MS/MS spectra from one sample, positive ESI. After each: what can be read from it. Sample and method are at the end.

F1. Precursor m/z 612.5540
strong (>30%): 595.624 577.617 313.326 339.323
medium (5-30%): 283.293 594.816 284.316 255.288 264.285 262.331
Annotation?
Tentative composition C37H74NO5+. A better scan would help confirm this. Retention 23.4 min.

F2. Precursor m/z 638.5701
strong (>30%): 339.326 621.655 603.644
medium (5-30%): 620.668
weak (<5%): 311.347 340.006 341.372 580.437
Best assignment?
Tentative composition C39H76NO5+. A better scan would help confirm this. Much of the strong signal is not assigned to this ion. Retention 23.4 min.

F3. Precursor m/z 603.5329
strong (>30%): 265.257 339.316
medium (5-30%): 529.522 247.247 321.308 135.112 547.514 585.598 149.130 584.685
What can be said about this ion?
Composition C39H71O4+; not identified further. A better scan would help confirm this. Retention 23.4 min.

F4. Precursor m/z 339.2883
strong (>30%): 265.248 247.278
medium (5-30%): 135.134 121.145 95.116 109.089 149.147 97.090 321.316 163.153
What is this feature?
Tentative composition C21H39O3+. A better scan would help confirm this. Much of the strong signal is not assigned to this ion. Retention 23.5 min.

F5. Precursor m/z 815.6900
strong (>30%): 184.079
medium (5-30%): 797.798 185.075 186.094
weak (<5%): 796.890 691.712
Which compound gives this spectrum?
Tentative composition C47H94N2O6P+. What was isolated is the M+2 isotope of that ion. Retention 23.5 min.

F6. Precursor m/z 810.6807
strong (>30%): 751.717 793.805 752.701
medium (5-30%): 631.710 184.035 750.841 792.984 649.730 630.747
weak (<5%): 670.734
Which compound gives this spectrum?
Tentative composition C48H92NO8+. A better scan would help confirm this. Much of the strong signal is not assigned to this ion. Retention 23.5 min.

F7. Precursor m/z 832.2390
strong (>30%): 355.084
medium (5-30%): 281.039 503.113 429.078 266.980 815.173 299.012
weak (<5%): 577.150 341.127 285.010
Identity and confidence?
Reads as siloxane background ion. A better scan would help confirm this. Estimated probability 0.93. Retention 23.6 min.

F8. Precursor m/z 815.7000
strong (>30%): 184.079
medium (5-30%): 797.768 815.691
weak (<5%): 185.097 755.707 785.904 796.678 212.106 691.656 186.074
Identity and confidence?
Tentative composition C47H96N2O6P+. A better scan would help confirm this. Much of the strong signal is not assigned to this ion. Retention 23.7 min.

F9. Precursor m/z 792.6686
strong (>30%): 612.653 262.275
medium (5-30%): 630.690 [C44H88N+] 614.655 264.284 667.711 184.071
weak (<5%): 600.675 668.686 368.381
Best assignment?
Tentatively the lipid HexCer 42:2;O2 (C48H91NO8, [M+H-H2O]+). Estimated probability 0.55. Retention 23.7 min.

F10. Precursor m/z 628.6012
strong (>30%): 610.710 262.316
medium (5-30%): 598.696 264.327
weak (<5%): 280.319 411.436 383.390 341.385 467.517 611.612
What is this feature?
Composition C42H78NO2+; not identified further. A better scan would help confirm this. Much of the strong signal is not assigned to this ion. Retention 23.7 min.

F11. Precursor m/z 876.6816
strong (>30%): 184.096 [C9H14NO3+]
medium (5-30%): 526.380 816.747 590.669
weak (<5%): 817.741 795.704 796.736 825.827 826.811 601.523
What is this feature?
Likely the lipid PC O-44:6 (C52H94NO7P, [M+H]+). A better scan would help confirm this. Estimated probability 0.81. Retention 23.8 min.

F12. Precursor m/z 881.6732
strong (>30%): 279.146 [C11H24N2O4P+] 184.073 [C5H15NO4P+]
medium (5-30%): 104.107 [C5H14NO+] 166.063 [C5H13NO3P+] 220.073 [C8H15NO4P+]
weak (<5%): 96.080 [C6H10N+] 280.150 185.077 640.601 764.594
Annotation?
Ion C50H94N2O8P+, likely [M+NH4]+ of C50H90NO8P; structure open. A better scan would help confirm this. Estimated probability 0.73. Retention 23.8 min.

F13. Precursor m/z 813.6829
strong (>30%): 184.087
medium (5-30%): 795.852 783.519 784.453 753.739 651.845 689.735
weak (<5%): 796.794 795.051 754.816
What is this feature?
Ion C47H94N2O6P+, likely [M+H]+ of C47H93N2O6P; structure open. A better scan would help confirm this. Estimated probability 0.76. Retention 23.9 min.

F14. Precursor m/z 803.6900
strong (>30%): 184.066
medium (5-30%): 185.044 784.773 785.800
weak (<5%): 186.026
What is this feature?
Tentative composition C46H94N2O6P+. What was isolated is the M+2 isotope of that ion. Retention 23.9 min.

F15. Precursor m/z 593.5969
strong (>30%): 310.310 [C20H40NO+] 327.337 [C20H43N2O+]
medium (5-30%): 309.327 [C20H41N2+] 311.314
weak (<5%): 328.340
What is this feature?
Likely CCCCCCCCCCCCCCCCCC(=O)NCCNC(=O)CCCCCCCCCCCCCCCCC or a close isomer (C38H76N2O2, [M+H]+). Class: Fatty Acyls. Estimated probability 0.75. Retention 24.0 min.
Ranked candidates for C38H76N2O2 [M+H]+: CCCCCCCCCCCCCCCCCC(=O)NCCNC(=O)CCCCCCCCCCCCCCCCC 75% | not listed 25%

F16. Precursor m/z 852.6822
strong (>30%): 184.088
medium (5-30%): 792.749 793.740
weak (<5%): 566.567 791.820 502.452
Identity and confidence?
Likely the lipid PC O-42:4 (C50H94NO7P, [M+H]+). A better scan would help confirm this. Estimated probability 0.75. Retention 24.0 min.

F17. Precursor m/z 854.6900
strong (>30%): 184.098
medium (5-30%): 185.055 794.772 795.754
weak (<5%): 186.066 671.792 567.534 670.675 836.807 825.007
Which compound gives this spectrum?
Tentative composition C50H95NO7P+. What was isolated is the M+2 isotope of that ion. Retention 24.0 min.

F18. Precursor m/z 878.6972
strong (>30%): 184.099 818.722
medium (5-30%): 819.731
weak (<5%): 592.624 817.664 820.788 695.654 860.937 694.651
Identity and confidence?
Tentative composition C52H97NO7P+. Much of the strong signal is not assigned to this ion. Retention 24.0 min.

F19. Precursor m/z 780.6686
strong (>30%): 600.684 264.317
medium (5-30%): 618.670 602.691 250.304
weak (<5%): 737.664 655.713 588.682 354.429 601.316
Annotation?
Composition C47H90NO7+; not identified further. A better scan would help confirm this. Retention 24.1 min.

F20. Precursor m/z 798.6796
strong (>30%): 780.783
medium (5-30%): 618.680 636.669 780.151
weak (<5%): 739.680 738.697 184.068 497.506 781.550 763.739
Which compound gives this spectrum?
Composition C47H92NO8+; not identified further. A better scan would help confirm this. Much of the strong signal is not assigned to this ion. Retention 24.1 min.

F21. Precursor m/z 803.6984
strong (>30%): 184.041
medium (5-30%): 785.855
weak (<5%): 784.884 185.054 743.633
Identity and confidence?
Tentative composition C46H96N2O6P+. Retention 24.2 min.

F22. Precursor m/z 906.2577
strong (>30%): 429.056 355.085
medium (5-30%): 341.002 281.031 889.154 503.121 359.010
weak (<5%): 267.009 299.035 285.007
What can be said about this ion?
Reads as siloxane background ion. A better scan would help confirm this. Estimated probability 0.93. Retention 24.2 min.

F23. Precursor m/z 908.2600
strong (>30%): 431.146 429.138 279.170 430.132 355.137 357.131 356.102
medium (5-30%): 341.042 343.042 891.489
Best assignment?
Reads as siloxane background ion. A better scan would help confirm this. Estimated probability 0.93. Retention 24.2 min.

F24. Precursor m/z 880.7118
strong (>30%): 184.038 [C11H6NO2+]
medium (5-30%): 821.752 592.615
weak (<5%): 820.831 862.831 697.707 696.803 861.746 871.025 871.959
What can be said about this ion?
Tentative composition C52H99NO7P+. A better scan would help confirm this. Estimated probability 0.73. Retention 24.3 min.

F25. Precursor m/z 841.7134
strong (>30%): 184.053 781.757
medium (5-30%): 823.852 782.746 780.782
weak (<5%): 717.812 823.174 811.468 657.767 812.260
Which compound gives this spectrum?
Tentative composition C49H98N2O6P+. A better scan would help confirm this. Retention 24.4 min.

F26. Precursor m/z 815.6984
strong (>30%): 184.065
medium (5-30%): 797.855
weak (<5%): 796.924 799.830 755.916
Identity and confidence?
Likely the lipid SM 42:1;O2 (C47H95N2O6P, [M+H]+). Estimated probability 0.74. Retention 24.5 min.

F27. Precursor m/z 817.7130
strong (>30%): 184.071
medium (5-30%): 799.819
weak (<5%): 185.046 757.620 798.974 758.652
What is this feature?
Tentative composition C47H98N2O6P+. A better scan would help confirm this. Much of the strong signal is not assigned to this ion. Retention 24.6 min.

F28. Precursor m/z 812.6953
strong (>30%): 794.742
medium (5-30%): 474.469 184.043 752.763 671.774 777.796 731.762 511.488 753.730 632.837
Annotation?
Tentative composition C48H94NO8+. A better scan would help confirm this. Much of the strong signal is not assigned to this ion. Retention 24.6 min.

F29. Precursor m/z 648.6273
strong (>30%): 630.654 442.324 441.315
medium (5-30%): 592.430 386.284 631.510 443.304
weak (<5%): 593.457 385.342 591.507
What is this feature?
Tentative composition C42H82NO3+. A better scan would help confirm this. Retention 24.7 min.

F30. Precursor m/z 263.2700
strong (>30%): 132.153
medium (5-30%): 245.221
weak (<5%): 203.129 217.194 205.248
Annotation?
Tentative composition C14H35N2O2+. A better scan would help confirm this. Much of the strong signal is not assigned to this ion. Retention 24.7 min.

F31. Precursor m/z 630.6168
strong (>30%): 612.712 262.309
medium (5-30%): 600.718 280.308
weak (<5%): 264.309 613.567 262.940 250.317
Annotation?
Composition C42H80NO2+; not identified further. A better scan would help confirm this. Much of the strong signal is not assigned to this ion. Retention 24.7 min.

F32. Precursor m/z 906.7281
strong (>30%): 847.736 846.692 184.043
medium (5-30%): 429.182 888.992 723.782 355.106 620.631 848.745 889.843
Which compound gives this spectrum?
Tentative composition C54H101NO7P+. A better scan would help confirm this. Retention 24.8 min.

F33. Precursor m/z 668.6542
strong (>30%): 650.644 [C42H84NO3+] 300.290 [C18H38NO2+] 282.279 [C18H36NO+] 311.294 [C20H39O2+] 283.263 [C18H35O2+] 264.268 [C18H34N+]
medium (5-30%): 318.300 [C18H40NO3+] 632.634 [C42H82NO2+] 368.388 [C24H50NO+] 265.253 [C18H33O+]
Best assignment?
Likely the lipid Cer 42:0;O3 (C42H85NO4, [M+H]+). Estimated probability 0.75. Retention 24.9 min.

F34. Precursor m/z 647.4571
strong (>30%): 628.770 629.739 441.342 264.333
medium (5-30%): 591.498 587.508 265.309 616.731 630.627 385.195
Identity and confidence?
Tentative composition C42H64O3P+. A better scan would help confirm this. Retention 24.9 min.

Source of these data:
Source: Homo sapiens
Instrument: LTQ Velos ETD
Study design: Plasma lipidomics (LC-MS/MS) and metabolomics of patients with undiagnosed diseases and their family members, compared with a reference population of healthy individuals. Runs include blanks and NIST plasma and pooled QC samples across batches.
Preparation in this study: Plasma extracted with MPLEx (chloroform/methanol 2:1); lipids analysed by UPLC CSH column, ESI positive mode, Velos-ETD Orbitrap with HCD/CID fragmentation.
Method: LC-MS/MS lipidomics, positive mode
Material: blood plasma
Project: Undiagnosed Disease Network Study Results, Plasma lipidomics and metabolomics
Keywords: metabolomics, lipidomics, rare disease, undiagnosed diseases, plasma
